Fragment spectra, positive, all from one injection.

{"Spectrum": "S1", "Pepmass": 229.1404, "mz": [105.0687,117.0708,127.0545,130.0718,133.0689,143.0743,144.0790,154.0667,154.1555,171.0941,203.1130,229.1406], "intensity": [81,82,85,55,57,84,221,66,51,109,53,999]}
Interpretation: Formula: undetermined. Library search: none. RT = 2.8 min

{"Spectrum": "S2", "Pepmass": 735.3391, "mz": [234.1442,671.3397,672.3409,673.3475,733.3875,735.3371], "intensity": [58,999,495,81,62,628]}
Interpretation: Tentative composition C37H52N4NaO8S+. Another ion of the same compound would help confirm this. RT = 3.2 min

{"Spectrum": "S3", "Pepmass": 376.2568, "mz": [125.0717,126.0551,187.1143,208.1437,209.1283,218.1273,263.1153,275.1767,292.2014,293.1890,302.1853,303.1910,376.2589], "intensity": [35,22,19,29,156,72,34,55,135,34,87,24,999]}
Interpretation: Tentatively CC(C)(C)C(=O)Nc1cc(NC(=O)C(C)(C)C)cc(NC(=O)C(C)(C)C)c1 (C21H33N3O3, [M+H]+). RT = 3.7 min.
Structure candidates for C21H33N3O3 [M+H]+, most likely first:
  0.70 CC(C)(C)C(=O)Nc1cc(NC(=O)C(C)(C)C)cc(NC(=O)C(C)(C)C)c1
  0.30 something else

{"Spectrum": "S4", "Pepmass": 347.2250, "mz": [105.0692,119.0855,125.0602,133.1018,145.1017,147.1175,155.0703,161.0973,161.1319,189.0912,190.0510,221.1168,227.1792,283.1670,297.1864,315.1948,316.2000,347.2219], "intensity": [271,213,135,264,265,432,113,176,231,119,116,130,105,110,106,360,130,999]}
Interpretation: Fragment formulas: 315.1948 C20H27O3+, 161.1319 C12H17+, 147.1175 C11H15+, 145.1017 C11H13+, 133.1018 C10H13+, 105.0692 C8H9+. Tentative composition C21H31O4+. RT = 3.3 min

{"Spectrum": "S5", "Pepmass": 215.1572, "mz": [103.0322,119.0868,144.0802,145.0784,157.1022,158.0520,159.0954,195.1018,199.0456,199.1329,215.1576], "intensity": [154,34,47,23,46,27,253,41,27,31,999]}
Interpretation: Precursor loses C4H8 to 159.0954. C11H23N2S+; most likely C11H22N2S as [M+H]+. No structure assigned. A better scan would help confirm this. RT = 2.9 min.
Structure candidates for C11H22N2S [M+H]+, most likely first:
  0.05 CCCCN(CCCC)C1=NCCS1 (in silico)
  0.05 1,3-dibutylimidazolidine-2-thione, CCCCN1CCN(CCCC)C1=S
  0.90 something else

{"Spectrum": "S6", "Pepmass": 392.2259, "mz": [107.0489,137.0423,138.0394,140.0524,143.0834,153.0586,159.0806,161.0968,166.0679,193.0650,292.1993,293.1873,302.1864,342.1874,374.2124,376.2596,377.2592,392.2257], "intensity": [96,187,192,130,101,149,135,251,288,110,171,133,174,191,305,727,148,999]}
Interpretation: Tentative composition C22H34NO3S+. A better scan would help confirm this. RT = 3.7 min

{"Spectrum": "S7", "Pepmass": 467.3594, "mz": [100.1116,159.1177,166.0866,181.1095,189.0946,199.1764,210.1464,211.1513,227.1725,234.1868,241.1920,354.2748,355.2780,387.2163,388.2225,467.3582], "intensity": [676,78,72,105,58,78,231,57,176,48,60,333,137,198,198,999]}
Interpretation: By mass alone: 159.1177 C12H15+, 100.1116 C6H14N+. Formula: undetermined. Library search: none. RT = 3.3 min

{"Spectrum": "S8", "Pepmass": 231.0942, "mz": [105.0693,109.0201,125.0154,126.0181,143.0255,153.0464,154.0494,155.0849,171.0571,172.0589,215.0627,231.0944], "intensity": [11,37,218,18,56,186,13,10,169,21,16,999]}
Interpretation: Precursor loses C6H6 to 153.0464. Likely Ethyldiphenylphosphine oxide, CCP(=O)(c1ccccc1)c1ccccc1 or a close isomer (C14H15OP, [M+H]+). Class: Benzene and substituted derivatives. RT = 3.0 min.
Structure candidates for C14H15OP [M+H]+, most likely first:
  0.46 Ethyldiphenylphosphine oxide, CCP(=O)(c1ccccc1)c1ccccc1
  0.54 something else

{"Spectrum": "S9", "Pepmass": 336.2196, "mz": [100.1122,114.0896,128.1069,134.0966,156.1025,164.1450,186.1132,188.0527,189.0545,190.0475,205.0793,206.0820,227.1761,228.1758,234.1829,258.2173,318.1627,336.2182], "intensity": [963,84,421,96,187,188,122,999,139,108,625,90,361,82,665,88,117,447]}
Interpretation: By mass alone: 156.1025 C8H14NO2+, 134.0966 C9H12N+, 100.1122 C6H14N+. Formula: undetermined. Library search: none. RT = 3.1 min

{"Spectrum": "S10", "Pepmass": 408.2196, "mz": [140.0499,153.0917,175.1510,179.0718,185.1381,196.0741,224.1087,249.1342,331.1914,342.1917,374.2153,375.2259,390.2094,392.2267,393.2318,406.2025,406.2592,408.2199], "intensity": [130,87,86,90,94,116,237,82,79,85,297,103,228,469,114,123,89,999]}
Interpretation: Precursor loses H2O to 390.2094. Tentative composition C22H34NO4S+. Another ion of the same compound would help confirm this. RT = 2.8 min

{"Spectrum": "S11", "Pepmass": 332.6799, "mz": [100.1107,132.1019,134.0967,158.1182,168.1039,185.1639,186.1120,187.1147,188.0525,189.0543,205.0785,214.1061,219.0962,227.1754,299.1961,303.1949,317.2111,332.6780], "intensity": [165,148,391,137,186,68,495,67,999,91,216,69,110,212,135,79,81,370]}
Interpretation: Formula: undetermined. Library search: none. RT = 3.2 min

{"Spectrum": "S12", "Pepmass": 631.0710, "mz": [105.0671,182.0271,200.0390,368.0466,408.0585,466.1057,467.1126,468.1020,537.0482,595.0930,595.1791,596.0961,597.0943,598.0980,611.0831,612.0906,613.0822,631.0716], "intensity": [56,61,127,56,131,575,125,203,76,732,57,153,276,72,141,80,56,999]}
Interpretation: Precursor loses HCl to 595.0930. C24H30Cl2N2NaO8S2+; most likely C24H30Cl2N2O8S2 as [M+Na]+. No structure assigned. Another ion of the same compound would help confirm this. RT = 3.6 min

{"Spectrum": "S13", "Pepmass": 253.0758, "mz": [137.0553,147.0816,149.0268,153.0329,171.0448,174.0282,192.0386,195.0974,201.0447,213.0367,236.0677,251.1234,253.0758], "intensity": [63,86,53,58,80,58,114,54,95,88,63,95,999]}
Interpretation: The ion is C14H15NaOP+. Another ion of the same compound would help confirm this. RT = 3.0 min

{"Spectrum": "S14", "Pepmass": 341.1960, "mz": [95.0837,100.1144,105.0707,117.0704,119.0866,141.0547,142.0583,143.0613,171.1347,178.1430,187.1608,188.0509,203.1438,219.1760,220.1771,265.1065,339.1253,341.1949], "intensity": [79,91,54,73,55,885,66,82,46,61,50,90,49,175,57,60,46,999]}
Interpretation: By mass alone: 117.0704 C9H9+, 105.0707 C8H9+. Formula: undetermined. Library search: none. RT = 3.6 min

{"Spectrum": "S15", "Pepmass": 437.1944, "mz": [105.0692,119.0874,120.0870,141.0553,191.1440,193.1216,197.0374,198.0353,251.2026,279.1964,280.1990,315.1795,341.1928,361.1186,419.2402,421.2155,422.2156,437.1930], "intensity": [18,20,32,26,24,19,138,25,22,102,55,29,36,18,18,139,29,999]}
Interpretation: Tentative composition C24H30NaO6+. A better scan would help confirm this. RT = 3.9 min

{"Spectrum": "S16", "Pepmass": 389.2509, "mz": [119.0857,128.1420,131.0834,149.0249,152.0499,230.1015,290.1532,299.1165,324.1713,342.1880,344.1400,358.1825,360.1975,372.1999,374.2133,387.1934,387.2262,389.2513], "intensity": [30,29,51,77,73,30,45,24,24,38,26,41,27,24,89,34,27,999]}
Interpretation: By mass alone: 119.0857 C9H11+. Formula: undetermined. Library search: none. RT = 2.9 min

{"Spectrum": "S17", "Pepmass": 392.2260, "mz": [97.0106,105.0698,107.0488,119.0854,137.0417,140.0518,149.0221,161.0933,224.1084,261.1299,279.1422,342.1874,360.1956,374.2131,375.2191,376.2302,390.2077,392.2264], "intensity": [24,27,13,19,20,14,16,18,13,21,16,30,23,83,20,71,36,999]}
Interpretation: Precursor loses H2O to 374.2131. Main product ions: 374.2131 C22H32NO2S+, 342.1874 C21H28NOS+, 261.1299 C16H21OS+, 137.0417 C8H9S+, 105.0698 C8H9+, 97.0106 C5H5S+. Tentative composition C22H34NO3S+. RT = 3.0 min

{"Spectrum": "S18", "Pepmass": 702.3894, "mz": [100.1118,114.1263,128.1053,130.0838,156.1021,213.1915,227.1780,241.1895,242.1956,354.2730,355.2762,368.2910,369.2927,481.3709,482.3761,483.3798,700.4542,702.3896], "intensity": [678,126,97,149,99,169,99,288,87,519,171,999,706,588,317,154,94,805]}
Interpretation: By mass alone: 100.1118 C6H14N+. Formula: undetermined. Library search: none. RT = 3.5 min

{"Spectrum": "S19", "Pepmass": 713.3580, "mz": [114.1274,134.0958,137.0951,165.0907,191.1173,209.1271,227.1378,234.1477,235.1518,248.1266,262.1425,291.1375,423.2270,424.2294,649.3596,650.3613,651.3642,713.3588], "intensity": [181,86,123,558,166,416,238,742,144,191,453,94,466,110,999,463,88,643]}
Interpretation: Tentative composition C37H53N4O8S+. RT = 3.3 min

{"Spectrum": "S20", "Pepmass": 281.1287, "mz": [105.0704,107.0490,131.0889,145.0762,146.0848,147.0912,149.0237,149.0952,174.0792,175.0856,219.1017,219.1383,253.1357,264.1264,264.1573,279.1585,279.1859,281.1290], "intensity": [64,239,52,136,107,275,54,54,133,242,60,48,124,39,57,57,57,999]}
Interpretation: C17H17N2O2+; most likely C17H16N2O2 as [M+H]+. No structure assigned. RT = 3.0 min

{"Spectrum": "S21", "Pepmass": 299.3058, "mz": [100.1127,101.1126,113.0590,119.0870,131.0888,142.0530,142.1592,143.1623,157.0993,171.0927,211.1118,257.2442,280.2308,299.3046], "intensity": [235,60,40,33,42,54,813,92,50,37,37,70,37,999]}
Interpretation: By mass alone: 142.1592 C9H20N+, 100.1127 C6H14N+. Formula candidates: C18H39N2O+ (42% of fragment height). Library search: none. RT = 3.4 min

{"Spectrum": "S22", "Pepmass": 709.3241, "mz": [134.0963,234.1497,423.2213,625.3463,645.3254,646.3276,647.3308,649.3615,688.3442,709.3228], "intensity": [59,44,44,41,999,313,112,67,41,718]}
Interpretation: Tentative composition C35H50N4NaO8S+. Another ion of the same compound would help confirm this. RT = 3.2 min

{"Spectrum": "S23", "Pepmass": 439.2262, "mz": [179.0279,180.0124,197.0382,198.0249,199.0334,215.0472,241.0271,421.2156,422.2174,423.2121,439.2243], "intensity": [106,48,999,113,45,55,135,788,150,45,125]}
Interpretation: Precursor loses H2O to 421.2156. Formula candidates: C22H35N2O5S+ (79% of fragment height). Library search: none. RT = 3.8 min

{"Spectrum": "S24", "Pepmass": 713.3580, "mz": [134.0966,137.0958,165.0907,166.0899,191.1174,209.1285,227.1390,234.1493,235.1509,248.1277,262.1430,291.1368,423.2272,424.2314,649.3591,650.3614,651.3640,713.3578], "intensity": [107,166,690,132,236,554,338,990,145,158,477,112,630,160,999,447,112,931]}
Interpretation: Tentative composition C37H53N4O8S+. RT = 3.3 min

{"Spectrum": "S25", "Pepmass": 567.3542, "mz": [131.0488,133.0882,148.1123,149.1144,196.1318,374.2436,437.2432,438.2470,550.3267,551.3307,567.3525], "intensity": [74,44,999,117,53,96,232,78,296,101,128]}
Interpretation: Precursor loses NH3 to 550.3267. Tentative composition C32H47N4O5+. RT = 3.0 min

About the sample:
Source: Cyanobacteria
Acquired on: maXis
Study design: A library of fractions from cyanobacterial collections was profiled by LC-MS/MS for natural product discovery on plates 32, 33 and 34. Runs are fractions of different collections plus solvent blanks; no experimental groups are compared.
Title: Cyanobacteria Plate 32 33 34
